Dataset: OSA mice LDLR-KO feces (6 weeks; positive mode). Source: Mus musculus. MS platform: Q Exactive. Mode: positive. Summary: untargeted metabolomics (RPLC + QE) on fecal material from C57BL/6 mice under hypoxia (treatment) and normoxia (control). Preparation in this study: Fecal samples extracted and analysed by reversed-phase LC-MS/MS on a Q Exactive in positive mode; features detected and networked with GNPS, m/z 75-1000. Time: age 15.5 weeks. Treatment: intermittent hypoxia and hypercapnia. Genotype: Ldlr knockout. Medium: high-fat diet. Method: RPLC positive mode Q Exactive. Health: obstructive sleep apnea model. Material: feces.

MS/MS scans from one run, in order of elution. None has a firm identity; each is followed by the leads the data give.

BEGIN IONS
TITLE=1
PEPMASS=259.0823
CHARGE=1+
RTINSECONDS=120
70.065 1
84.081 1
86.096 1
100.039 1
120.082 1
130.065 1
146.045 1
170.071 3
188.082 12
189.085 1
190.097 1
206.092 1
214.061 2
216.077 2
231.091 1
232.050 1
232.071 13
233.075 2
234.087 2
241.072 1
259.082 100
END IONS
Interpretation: Ion C12H11N4O3+, likely [M+H]+ of C12H10N4O3; structure open. Estimated probability 0.84.
Peak assignments: m/z 100.039 C4H6NO2+; m/z 130.065 C9H8N+; m/z 170.071 C10H8N3+ loss of C2H3NO3; m/z 188.082 C10H10N3O+ loss of C2HNO2; m/z 214.061 C11H8N3O2+ loss of CH3NO; m/z 216.077 C11H10N3O2+ loss of HNCO; m/z 232.071 C11H10N3O3+ loss of HCN; m/z 241.072 C12H9N4O2+ loss of H2O; m/z 259.082 C12H11N4O3+ (precursor)
Ranked candidates for C12H10N4O3 [M+H]+: 11-hydroxylumichrome, Cc1cc2nc3[nH]c(=O)[nH]c(=O)c3nc2cc1CO: 0.17; 8-methoxy-7-methyl-1H-benzo[g]pteridine-2,4-dione, COc1cc2nc3[nH]c(=O)[nH]c(=O)c3nc2cc1C: 0.04; 8-(hydroxymethyl)-7-methyl-1H-benzo[g]pteridine-2,4-dione, Cc1cc2nc3c(=O)[nH]c(=O)nc-3[nH]c2cc1CO (in silico): 0.03; not listed: 0.76

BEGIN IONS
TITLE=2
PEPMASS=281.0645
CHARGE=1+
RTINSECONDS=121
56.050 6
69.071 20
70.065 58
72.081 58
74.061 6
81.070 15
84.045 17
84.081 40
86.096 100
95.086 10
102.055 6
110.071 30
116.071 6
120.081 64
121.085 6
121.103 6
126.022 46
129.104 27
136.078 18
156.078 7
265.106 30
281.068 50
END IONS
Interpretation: Ion formula probably C12H10N4NaO3+. This ion alone may not settle the call.

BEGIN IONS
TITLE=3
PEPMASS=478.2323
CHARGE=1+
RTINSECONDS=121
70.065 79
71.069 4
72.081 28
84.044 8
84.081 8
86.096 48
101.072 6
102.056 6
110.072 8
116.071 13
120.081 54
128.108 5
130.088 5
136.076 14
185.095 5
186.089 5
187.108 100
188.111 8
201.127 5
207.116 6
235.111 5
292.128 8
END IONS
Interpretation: Ion formula probably C22H32N5O7+. This scan alone may not settle the call. Estimated probability 0.62.
Peak assignments: m/z 70.065 C4H8N+; m/z 72.081 C4H10N+; m/z 84.044 C4H6NO+; m/z 84.081 C5H10N+; m/z 86.096 C5H12N+; m/z 101.072 C4H9N2O+; m/z 102.056 C4H8NO2+; m/z 110.072 C5H8N3+; m/z 116.071 C5H10NO2+; m/z 120.081 C8H10N+; m/z 128.108 C7H14NO+; m/z 136.076 C8H10NO+; m/z 185.095 C13H13O+; m/z 187.108 C8H15N2O3+; m/z 201.127 C14H17O+; m/z 207.116 C16H15+; m/z 235.111 C17H15O+; m/z 292.128 C14H18N3O4+

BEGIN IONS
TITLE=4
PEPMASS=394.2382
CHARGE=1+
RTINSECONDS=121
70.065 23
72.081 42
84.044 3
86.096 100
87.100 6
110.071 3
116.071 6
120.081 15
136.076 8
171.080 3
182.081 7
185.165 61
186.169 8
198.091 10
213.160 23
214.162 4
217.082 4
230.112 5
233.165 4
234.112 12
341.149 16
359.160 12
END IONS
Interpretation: By mass alone: 120.081 C8H10N+, 116.071 C5H10NO2+, 86.096 C5H12N+, 72.081 C4H10N+, 70.065 C4H8N+. Often a marker: 86.096 (leucine or isoleucine immonium), 70.065 (proline immonium); isomers are possible. No formula scored well. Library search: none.

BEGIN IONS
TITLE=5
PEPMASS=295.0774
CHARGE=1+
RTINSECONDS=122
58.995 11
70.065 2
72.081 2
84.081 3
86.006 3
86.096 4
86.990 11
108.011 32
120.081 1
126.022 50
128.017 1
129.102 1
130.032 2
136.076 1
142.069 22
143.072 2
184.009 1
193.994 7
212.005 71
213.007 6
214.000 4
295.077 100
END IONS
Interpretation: Ion C10H19N2O4S2+, likely [M+H]+ of C10H18N2O4S2; structure open. Estimated probability 0.81.
Peak assignments: m/z 58.995 C2H3S+; m/z 84.081 C5H10N+; m/z 86.006 C3H4NS+; m/z 86.096 C5H12N+; m/z 86.990 C3H3OS+; m/z 108.011 C2H6NO2S+; m/z 126.022 C2H8NO3S+; m/z 142.069 C7H12NS+; m/z 193.994 C5H8NO3S2+; m/z 212.005 C5H10NO4S2+ loss of C5H9N; m/z 214.000 C8H8NO2S2+ loss of C2H11NO2; m/z 295.077 C10H19N2O4S2+ (precursor)
Ranked candidates for C10H18N2O4S2 [M+H]+: CCC(C)C1=NC(C(=O)NCCS(=O)(=O)O)CS1: 0.48; not listed: 0.52

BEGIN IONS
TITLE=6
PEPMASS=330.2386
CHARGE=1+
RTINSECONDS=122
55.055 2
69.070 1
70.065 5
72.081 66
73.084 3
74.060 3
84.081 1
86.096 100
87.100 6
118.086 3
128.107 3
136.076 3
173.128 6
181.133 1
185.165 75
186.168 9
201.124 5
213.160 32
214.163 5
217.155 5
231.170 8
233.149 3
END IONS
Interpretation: Ion C16H32N3O4+, likely [M+H]+ of C16H31N3O4; structure open. Likely class: Polypeptides. Estimated probability 1.00.
Peak assignments: m/z 70.065 C4H8N+; m/z 72.081 C4H10N+; m/z 86.096 C5H12N+; m/z 173.128 C8H17N2O2+; m/z 185.165 C10H21N2O+; m/z 201.124 C9H17N2O3+; m/z 213.160 C11H21N2O2+; m/z 217.155 C10H21N2O3+; m/z 231.170 C11H23N2O3+ loss of C5H9NO
Ranked candidates for C16H31N3O4 [M+H]+: Leu-Val-Val, CC(C)CC(N)C(=O)NC(C(=O)NC(C(=O)O)C(C)C)C(C)C: 0.11; Ile-Val-Val, CCC(C)C(N)C(=O)NC(C(=O)NC(C(=O)O)C(C)C)C(C)C: 0.05; Val-Ile-Val, CCC(C)C(NC(=O)C(N)C(C)C)C(=O)NC(C(=O)O)C(C)C: 0.05; Val-Leu-Val, CC(C)CC(NC(=O)C(N)C(C)C)C(=O)NC(C(=O)O)C(C)C: 0.03; not listed: 0.76

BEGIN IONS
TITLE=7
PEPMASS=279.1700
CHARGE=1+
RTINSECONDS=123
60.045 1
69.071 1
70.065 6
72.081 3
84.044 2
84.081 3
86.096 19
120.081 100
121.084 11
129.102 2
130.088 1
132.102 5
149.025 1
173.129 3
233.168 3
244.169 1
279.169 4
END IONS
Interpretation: Tentatively H-Leu-Phe-OH, CC(C)CC(N)C(=O)NC(Cc1ccccc1)C(=O)O or a related isomer (C15H22N2O3, [M+H]+). Estimated probability 0.68.
Peak assignments: m/z 70.065 C4H8N+; m/z 86.096 C5H12N+; m/z 120.081 C8H10N+; m/z 132.102 C6H14NO2+; m/z 279.169 C15H23N2O3+ (precursor)
Ranked candidates for C15H22N2O3 [M+H]+: H-Leu-Phe-OH, CC(C)CC(N)C(=O)NC(Cc1ccccc1)C(=O)O: 0.31; Phenylalanylisoleucine, CCC(C)C(NC(=O)C(N)Cc1ccccc1)C(=O)O: 0.11; H-Ile-Phe, CCC(C)C(N)C(=O)NC(Cc1ccccc1)C(=O)O: 0.08; H-Phe-Leu-OH, CC(C)CC(NC(=O)C(N)Cc1ccccc1)C(=O)O: 0.03; not listed: 0.47

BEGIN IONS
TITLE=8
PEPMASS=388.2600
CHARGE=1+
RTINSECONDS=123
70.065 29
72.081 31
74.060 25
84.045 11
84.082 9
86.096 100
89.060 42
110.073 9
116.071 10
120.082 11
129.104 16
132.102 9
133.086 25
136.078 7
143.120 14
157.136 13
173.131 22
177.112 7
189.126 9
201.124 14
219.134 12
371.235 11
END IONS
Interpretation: Mass differences fit NH3 to 371.235. By mass alone: 116.071 C5H10NO2+, 89.060 C4H9O2+, 86.096 C5H12N+, 84.082 C5H10N+, 84.045 C4H6NO+, 74.060 C3H8NO+, 72.081 C4H10N+, 70.065 C4H8N+. Often a marker: 89.060 (polyethylene glycol unit), 86.096 (leucine or isoleucine immonium), 70.065 (proline immonium); isomers are possible. No formula scored well. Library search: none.

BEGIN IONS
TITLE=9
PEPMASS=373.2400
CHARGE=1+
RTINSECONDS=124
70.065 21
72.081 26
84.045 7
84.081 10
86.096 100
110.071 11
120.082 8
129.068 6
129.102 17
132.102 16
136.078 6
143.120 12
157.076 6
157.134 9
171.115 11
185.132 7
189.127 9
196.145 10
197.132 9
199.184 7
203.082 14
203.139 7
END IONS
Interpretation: By mass alone: 157.076 C10H9N2+, 86.096 C5H12N+, 84.081 C5H10N+, 84.045 C4H6NO+, 72.081 C4H10N+, 70.065 C4H8N+. Often a marker: 86.096 (leucine or isoleucine immonium), 70.065 (proline immonium); isomers are possible. No formula scored well. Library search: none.

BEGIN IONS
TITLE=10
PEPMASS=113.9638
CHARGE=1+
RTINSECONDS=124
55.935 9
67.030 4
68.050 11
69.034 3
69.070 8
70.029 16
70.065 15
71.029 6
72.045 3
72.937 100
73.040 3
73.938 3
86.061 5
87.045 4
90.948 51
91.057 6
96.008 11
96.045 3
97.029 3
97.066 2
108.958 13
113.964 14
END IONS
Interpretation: Probably not a sample metabolite as such: iron adduct ion, FeC2H4NO+. Estimated probability 0.97.

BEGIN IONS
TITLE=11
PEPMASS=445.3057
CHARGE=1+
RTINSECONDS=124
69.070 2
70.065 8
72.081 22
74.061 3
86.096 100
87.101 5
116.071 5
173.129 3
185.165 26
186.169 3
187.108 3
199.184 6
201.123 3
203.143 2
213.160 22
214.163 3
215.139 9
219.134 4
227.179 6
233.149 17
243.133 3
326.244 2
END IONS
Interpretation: By mass alone: 116.071 C5H10NO2+, 86.096 C5H12N+, 72.081 C4H10N+, 70.065 C4H8N+. Often a marker: 86.096 (leucine or isoleucine immonium); isomers are possible. Ranked ion formulas (unconfirmed): C26H41N2O4+ (score 0.32, explains 86%). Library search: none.

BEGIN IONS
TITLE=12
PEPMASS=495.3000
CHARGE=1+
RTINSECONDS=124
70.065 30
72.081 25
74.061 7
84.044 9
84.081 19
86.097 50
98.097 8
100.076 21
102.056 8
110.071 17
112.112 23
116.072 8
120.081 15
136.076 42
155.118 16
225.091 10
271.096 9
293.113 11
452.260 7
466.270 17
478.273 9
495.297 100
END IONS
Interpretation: Ion C28H39N4O4+, likely [M+H]+ of C28H38N4O4; structure open. Estimated probability 0.79.
Peak assignments: m/z 70.065 C4H8N+; m/z 72.081 C4H10N+; m/z 74.061 C3H8NO+; m/z 84.044 C4H6NO+; m/z 84.081 C5H10N+; m/z 86.097 C5H12N+; m/z 98.097 C6H12N+; m/z 100.076 C5H10NO+; m/z 102.056 C4H8NO2+; m/z 110.071 C5H8N3+; m/z 112.112 C7H14N+; m/z 116.072 C5H10NO2+; m/z 120.081 C8H10N+; m/z 136.076 C8H10NO+; m/z 155.118 C8H15N2O+; m/z 225.091 C15H13O2+; m/z 466.270 C27H36N3O4+ loss of CH3N; m/z 478.273 C28H36N3O4+ loss of NH3; m/z 495.297 C28H39N4O4+ (precursor)
Ranked candidates for C28H38N4O4 [M+H]+: O=C1CC2NCCCNCCCCN(CCCN1)C(=O)CCc1ccc(O)c(c1)Oc1ccc2cc1 (in silico): 0.17; not listed: 0.83

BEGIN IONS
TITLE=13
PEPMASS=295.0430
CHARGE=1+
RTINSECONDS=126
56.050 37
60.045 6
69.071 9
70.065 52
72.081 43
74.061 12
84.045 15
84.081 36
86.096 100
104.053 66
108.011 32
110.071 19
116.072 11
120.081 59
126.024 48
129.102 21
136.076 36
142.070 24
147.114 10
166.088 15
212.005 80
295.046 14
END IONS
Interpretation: Ion formula probably C12H8N4NaO4+. This ion alone may not settle the call. Much of the strong signal is not assigned to this ion.

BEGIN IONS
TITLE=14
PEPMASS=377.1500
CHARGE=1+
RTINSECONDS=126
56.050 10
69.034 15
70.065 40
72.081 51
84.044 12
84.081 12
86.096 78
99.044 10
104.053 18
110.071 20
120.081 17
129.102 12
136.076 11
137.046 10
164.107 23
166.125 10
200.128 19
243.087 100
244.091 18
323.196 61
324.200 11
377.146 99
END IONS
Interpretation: By mass alone: 120.081 C8H10N+, 86.096 C5H12N+, 84.081 C5H10N+, 84.044 C4H6NO+, 72.081 C4H10N+, 70.065 C4H8N+, 56.050 C3H6N+. Often a marker: 120.081 (phenylalanine immonium), 86.096 (leucine or isoleucine immonium), 70.065 (proline immonium); isomers are possible. No formula scored well. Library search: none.

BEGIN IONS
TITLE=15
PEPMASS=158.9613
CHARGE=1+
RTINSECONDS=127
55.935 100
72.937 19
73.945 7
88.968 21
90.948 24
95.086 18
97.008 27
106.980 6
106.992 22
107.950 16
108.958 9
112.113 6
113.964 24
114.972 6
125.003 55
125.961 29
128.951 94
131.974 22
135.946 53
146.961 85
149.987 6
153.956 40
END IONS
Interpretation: Reads as inorganic or metal-containing ion. Estimated probability 0.80.

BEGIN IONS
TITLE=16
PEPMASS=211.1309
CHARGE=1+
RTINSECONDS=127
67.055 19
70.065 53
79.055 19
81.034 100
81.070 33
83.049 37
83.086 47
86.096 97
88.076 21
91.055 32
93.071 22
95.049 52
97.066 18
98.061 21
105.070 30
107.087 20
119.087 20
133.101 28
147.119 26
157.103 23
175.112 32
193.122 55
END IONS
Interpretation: By mass alone: 88.076 C4H10NO+, 86.096 C5H12N+, 83.086 C6H11+. Often a marker: 86.096 (leucine or isoleucine immonium); isomers are possible. No formula scored well. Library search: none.

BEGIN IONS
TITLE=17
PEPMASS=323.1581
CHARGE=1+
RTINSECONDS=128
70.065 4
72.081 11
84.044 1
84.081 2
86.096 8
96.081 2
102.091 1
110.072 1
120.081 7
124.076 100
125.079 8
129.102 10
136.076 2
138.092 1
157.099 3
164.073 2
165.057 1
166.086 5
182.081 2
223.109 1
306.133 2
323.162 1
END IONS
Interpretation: Ion formula probably C16H23N2O5+. This scan alone may not settle the call. Estimated probability 0.66.
Peak assignments: m/z 70.065 C4H8N+; m/z 72.081 C4H10N+; m/z 86.096 C5H12N+; m/z 120.081 C8H10N+; m/z 124.076 C7H10NO+; m/z 129.102 C6H13N2O+; m/z 166.086 C9H12NO2+; m/z 323.162 C16H23N2O5+ (precursor)

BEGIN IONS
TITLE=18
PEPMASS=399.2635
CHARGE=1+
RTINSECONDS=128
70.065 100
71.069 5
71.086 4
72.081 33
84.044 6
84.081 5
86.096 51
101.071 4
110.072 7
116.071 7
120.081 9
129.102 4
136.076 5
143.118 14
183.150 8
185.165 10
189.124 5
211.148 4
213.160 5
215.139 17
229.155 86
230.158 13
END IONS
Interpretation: Tentatively CCC(C)C(NC(=O)C1CCCN1C(=O)C(NC(=O)C(C)N)C(C)C)C(=O)O or a related isomer (C19H34N4O5, [M+H]+). Estimated probability 0.52.
Peak assignments: m/z 70.065 C4H8N+; m/z 72.081 C4H10N+; m/z 84.044 C4H6NO+; m/z 84.081 C5H10N+; m/z 86.096 C5H12N+; m/z 101.071 C4H9N2O+; m/z 116.071 C5H10NO2+; m/z 120.081 C8H10N+; m/z 136.076 C8H10NO+; m/z 143.118 C7H15N2O+; m/z 183.150 C10H19N2O+; m/z 185.165 C10H21N2O+; m/z 189.124 C8H17N2O3+; m/z 211.148 C16H19+; m/z 213.160 C11H21N2O2+; m/z 215.139 C10H19N2O3+; m/z 229.155 C11H21N2O3+
Ranked candidates for C19H34N4O5 [M+H]+: CCC(C)C(NC(=O)C1CCCN1C(=O)C(NC(=O)C(C)N)C(C)C)C(=O)O: 0.12; CCC(C)C(NC(=O)C1CCCN1C(=O)C(C)NC(=O)C(N)C(C)C)C(=O)O (in silico): 0.04; not listed: 0.84

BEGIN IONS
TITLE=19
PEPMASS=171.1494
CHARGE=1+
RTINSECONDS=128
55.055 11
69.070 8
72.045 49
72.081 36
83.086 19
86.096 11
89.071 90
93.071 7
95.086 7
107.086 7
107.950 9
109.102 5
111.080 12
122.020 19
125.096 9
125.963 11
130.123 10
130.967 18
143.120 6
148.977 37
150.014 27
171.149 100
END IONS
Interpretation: Tentatively 3-Cyclohexyl-1,1-dimethylurea, CN(C)C(=O)NC1CCCCC1 (C9H18N2O, [M+H]+). Estimated probability 0.60.
Peak assignments: m/z 55.055 C4H7+; m/z 69.070 C5H9+; m/z 72.045 C3H6NO+ loss of C6H13N; m/z 72.081 C4H10N+ loss of C5H9NO; m/z 83.086 C6H11+ loss of C3H8N2O; m/z 86.096 C5H12N+ loss of C4H7NO; m/z 89.071 C3H9N2O+ loss of C6H10; m/z 93.071 C7H9+ loss of C2H10N2O; m/z 95.086 C7H11+ loss of C2H8N2O; m/z 107.086 C8H11+ loss of CH8N2O; m/z 109.102 C8H13+ loss of CH6N2O; m/z 111.080 C7H11O+ loss of C2H8N2; m/z 125.096 C8H13O+ loss of CH6N2; m/z 130.123 C7H16NO+ loss of C2H3N; m/z 171.149 C9H19N2O+ (precursor)
Ranked candidates for C9H18N2O [M+H]+: 3-Cyclohexyl-1,1-dimethylurea, CN(C)C(=O)NC1CCCCC1: 0.60; not listed: 0.40

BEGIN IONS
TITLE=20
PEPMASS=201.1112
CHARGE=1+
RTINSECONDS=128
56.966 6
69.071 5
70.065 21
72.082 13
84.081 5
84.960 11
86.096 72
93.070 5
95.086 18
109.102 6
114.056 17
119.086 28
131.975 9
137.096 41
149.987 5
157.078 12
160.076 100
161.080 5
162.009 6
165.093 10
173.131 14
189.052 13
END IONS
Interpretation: Mass differences fit CH2O2 + H2O to 137.096. By mass alone: 109.102 C8H13+, 95.086 C7H11+, 93.070 C7H9+, 84.081 C5H10N+, 72.082 C4H10N+, 70.065 C4H8N+, 69.071 C5H9+. Often a marker: 70.065 (proline immonium); isomers are possible. No formula scored well. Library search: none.

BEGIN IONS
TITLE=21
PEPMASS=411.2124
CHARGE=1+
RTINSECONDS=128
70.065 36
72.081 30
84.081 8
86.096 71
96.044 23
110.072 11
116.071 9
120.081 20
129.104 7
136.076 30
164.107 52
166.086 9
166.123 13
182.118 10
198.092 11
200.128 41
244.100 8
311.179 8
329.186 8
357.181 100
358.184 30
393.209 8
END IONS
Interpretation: Mass differences fit 3 H2O to 357.181. By mass alone: 120.081 C8H10N+, 116.071 C5H10NO2+, 86.096 C5H12N+, 84.081 C5H10N+, 72.081 C4H10N+, 70.065 C4H8N+. Often a marker: 120.081 (phenylalanine immonium), 70.065 (proline immonium); isomers are possible. Ranked ion formulas (unconfirmed): C20H31N2O7+ (score 0.17, explains 97%). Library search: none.

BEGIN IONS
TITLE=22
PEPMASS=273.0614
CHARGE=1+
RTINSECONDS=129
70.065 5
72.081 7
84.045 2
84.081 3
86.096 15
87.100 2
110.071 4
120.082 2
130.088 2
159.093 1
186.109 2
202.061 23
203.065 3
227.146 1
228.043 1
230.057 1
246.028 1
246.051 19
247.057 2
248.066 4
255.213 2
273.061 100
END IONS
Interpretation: Ion C12H9N4O4+, likely [M+H]+ of C12H8N4O4; structure open.
